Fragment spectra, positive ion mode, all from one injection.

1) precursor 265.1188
strong (>30%): 173.0598 [C11H9O2+ loss of C2H8N2O2] 205.0860 [C12H13O3+ loss of CH4N2O] 145.0649 [C10H9O+] 217.0859 117.0701 [C9H9+] 190.0625 [C11H10O3+•] 99.0444 [C5H7O2+]
medium (5-30%): 247.1325 93.0704 [C7H9+] 115.0545 [C9H7+]
Tentative composition C13H17N2O4+. Retention time: 3.0 min.

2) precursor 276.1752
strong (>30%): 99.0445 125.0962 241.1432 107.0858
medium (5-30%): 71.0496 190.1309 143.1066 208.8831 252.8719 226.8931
Unassigned. Retention time: 3.0 min.

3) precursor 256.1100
strong (>30%): 238.0988 [C13H17ClNO+ loss of H2O]
medium (5-30%): 139.0310 [C8H8Cl+] 167.0497 [C9H10ClN+•] 81.0706 [C6H9+] 238.1510 55.0550 [C4H7+] 99.0445 [C5H7O2+] 131.0731 [C9H9N+•] 166.0423 [C9H9ClN+ loss of C4H10O2] 109.0650 [C7H9O+]
Likely Radafaxine, CC1NC(C)(C)COC1(O)c1cccc(Cl)c1 or a close isomer (C13H18ClNO2, [M+H]+). Retention time: 3.0 min.
Chance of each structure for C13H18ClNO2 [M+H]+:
- Radafaxine, CC1NC(C)(C)COC1(O)c1cccc(Cl)c1 0.36
- hydroxybupropion, CC(NC(C)(C)CO)C(=O)c1cccc(Cl)c1 0.06
- 2-(4-chlorophenyl)-3,5,5-trimethylmorpholin-2-ol, CC1NC(C)(C)COC1(O)c1ccc(Cl)cc1 0.06
- not listed 0.52

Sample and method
Source given for the study: chemicals
Instrument: Q Exactive Plus
Study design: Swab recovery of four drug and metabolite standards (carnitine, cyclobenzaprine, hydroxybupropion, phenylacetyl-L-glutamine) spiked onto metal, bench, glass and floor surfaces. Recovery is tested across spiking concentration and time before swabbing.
Dose: 0.01 uM
Setting: Metal surface
Time: 40320 min
Material: hydroxybupropion
Study: Swabbing Project Massive Documents data
